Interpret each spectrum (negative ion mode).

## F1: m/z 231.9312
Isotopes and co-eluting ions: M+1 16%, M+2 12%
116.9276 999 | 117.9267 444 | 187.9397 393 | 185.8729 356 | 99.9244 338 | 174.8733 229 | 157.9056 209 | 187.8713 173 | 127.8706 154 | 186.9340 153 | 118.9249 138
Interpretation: Likely inorganic or metal-containing ion. (p = 0.80). RT 5 s. Collision energy 40.

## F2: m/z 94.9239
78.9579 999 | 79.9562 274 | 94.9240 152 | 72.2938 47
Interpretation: Likely inorganic or metal-containing ion. A better scan would help confirm this. (p = 0.78). RT 13 s. Collision energy 40.

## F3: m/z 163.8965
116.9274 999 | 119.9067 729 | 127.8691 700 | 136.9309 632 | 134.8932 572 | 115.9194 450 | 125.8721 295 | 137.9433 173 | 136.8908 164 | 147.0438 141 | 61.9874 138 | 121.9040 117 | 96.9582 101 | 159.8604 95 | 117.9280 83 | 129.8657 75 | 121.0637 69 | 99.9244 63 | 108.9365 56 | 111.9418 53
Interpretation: Likely inorganic or metal-containing ion. (p = 0.80). RT 4 s. Collision energy 40.

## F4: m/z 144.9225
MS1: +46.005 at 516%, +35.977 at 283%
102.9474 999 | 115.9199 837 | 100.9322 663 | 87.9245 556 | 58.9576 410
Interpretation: Likely inorganic or metal-containing ion. (p = 0.80). RT 5 s. Collision energy 40.

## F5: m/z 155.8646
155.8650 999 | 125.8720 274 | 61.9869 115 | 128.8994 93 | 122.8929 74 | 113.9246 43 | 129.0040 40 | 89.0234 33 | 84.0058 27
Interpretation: Likely inorganic or metal-containing ion. (p = 0.80). RT 5 s. Collision energy 40.

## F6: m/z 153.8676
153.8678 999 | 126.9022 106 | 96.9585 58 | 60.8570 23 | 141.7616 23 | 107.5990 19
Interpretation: Likely inorganic or metal-containing ion. A better scan would help confirm this. (p = 0.78). RT 8 s. Collision energy 40.

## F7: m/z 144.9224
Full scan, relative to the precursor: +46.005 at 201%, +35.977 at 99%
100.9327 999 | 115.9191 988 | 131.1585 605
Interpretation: Likely inorganic or metal-containing ion. A better scan would help confirm this. (p = 0.78). RT 8 s. Collision energy 40.

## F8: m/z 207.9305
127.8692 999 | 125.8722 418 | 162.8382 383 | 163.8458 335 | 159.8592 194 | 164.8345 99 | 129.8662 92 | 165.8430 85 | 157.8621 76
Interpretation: Likely inorganic or metal-containing ion. (p = 0.80) The spectrum may be mixed. RT 4 s. Collision energy 40.

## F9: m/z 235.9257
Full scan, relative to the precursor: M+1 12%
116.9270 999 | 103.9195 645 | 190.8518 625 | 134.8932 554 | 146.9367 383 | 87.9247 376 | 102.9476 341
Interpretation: Likely inorganic or metal-containing ion. (p = 0.80). RT 5 s. Collision energy 40.

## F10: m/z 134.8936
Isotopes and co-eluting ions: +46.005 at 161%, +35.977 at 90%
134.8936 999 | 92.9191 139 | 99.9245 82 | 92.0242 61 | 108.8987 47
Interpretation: Likely inorganic or metal-containing ion. (p = 0.65). RT 4 s. Collision energy 40.

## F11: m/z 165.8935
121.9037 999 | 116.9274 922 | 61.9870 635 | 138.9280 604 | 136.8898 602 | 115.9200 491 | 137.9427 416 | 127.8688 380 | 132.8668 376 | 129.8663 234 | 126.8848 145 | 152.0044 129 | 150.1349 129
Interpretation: Likely inorganic or metal-containing ion. (p = 0.80). RT 5 s. Collision energy 40.

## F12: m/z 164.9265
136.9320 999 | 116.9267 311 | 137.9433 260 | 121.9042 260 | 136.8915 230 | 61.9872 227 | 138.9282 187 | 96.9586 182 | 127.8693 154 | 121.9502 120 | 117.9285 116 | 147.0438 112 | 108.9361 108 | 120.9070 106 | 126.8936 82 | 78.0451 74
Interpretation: Likely inorganic or metal-containing ion. (p = 0.80) The spectrum may be mixed. RT 10 s. Collision energy 40.

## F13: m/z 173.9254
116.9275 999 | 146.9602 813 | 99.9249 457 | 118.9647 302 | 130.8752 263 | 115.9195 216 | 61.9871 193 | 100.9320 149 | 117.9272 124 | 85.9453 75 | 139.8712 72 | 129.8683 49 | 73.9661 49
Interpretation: Likely inorganic or metal-containing ion. (p = 0.80). RT 4 s. Collision energy 40.

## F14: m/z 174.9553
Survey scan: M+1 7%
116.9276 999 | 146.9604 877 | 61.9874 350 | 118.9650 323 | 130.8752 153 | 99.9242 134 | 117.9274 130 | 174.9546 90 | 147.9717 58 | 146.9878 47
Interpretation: Likely inorganic or metal-containing ion. (p = 0.80). RT 7 s. Collision energy 40.

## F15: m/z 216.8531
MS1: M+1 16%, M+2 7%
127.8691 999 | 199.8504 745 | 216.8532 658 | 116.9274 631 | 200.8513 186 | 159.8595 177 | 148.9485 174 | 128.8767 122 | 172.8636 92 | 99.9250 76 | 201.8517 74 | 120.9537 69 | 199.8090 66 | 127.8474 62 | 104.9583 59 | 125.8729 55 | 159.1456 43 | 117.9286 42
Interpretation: Likely inorganic or metal-containing ion. (p = 0.80). RT 5 s. Collision energy 40.

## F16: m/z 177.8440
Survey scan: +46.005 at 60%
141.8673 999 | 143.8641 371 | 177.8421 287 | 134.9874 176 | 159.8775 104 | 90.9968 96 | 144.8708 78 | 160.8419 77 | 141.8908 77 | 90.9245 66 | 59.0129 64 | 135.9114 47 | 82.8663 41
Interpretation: Likely inorganic or metal-containing ion. (p = 0.80). RT 5 s. Collision energy 40.

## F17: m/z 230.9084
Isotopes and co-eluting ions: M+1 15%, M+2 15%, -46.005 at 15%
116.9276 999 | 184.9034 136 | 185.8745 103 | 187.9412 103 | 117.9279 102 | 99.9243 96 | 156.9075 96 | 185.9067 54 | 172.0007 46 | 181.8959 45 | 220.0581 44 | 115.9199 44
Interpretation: Likely inorganic or metal-containing ion. (p = 0.80). RT 9 s. Collision energy 40.

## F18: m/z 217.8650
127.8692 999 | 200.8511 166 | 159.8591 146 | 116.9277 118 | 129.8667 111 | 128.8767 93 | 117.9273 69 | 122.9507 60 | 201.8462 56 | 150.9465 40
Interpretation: Likely inorganic or metal-containing ion. (p = 0.80). RT 7 s. Collision energy 40.

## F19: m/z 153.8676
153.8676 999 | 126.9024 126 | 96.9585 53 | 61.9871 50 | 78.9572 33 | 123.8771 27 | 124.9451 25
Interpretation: Likely inorganic or metal-containing ion. (p = 0.80). RT 5 s. Collision energy 40.

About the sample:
Source: Homo sapiens
MS platform: Thermo Q Exactive HF-X Orbitrap
Sample: method: negative ion mode; genotype: non-targeting control shRNA; strain: SNU-668 Erastin-resistant; material: gastric cancer cells; treatment: Control; chromatography: Reversed phase; ACQUITY UPLC HSS T3 (100 x 2.1 mm, 1.8 µm)
Study: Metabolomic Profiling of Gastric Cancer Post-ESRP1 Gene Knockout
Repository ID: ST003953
